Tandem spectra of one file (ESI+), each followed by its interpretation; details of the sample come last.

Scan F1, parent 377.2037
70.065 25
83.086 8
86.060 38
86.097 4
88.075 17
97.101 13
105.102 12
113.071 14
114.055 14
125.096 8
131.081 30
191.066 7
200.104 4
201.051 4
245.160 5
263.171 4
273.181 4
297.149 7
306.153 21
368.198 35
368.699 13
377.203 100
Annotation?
Mass differences fit C5H8O4 to 245.160. Small ions: 131.081 C5H11N2O2+, 125.096 C8H13O+, 114.055 C5H8NO2+, 113.071 C5H9N2O+, 105.102 C4H13N2O+, 97.101 C7H13+, 88.075 C4H10NO+, 86.097 C5H12N+, 86.060 C4H8NO+, 83.086 C6H11+, 70.065 C4H8N+. Formula: undetermined. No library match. RT = 1.7 min

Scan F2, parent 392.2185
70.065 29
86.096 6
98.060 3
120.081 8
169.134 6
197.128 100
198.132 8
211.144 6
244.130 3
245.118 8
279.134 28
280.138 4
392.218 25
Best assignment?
[M+H]+ of C20H29N3O5; a weak lead is Ile-Pro-Tyr, CCC(C)C(N)C(=O)N1CCCC1C(=O)NC(Cc1ccc(O)cc1)C(=O)O or something close to it. Confidence 0.51. RT = 1.7 min.
Peak formulas, by exact mass: 392.218: precursor | 279.134: C14H19N2O4+ | 211.144: C11H19N2O2+ | 197.128: C10H17N2O2+ | 169.134: C9H17N2O+ | 120.081: C8H10N+ | 86.096: C5H12N+ | 70.065: C4H8N+
Candidates for C20H29N3O5 [M+H]+, with the chance of each: Leu-Pro-Tyr, CC(C)CC(N)C(=O)N1CCCC1C(=O)NC(Cc1ccc(O)cc1)C(=O)O, p=10% | Ile-Pro-Tyr, CCC(C)C(N)C(=O)N1CCCC1C(=O)NC(Cc1ccc(O)cc1)C(=O)O, p=8% | none of these, p=82%

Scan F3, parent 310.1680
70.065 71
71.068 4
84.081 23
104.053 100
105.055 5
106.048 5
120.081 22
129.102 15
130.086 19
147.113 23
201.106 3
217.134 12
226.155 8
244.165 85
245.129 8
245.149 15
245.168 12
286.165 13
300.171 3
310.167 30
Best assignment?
Small ions: 130.086 C6H12NO2+, 129.102 C6H13N2O+, 120.081 C8H10N+, 84.081 C5H10N+, 70.065 C4H8N+. Formula: undetermined. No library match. RT = 1.8 min

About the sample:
Species: Burkholderia
Mass spectrometer: impact
Preparation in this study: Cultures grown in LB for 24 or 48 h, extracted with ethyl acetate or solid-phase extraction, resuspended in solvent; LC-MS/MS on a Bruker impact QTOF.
This injection: strain: Burkholderia cenocepacia K56-2; extract: solid-phase extraction; medium: LB; genotype: wild type
Title: Burkholderia trimethoprim LB
MassIVE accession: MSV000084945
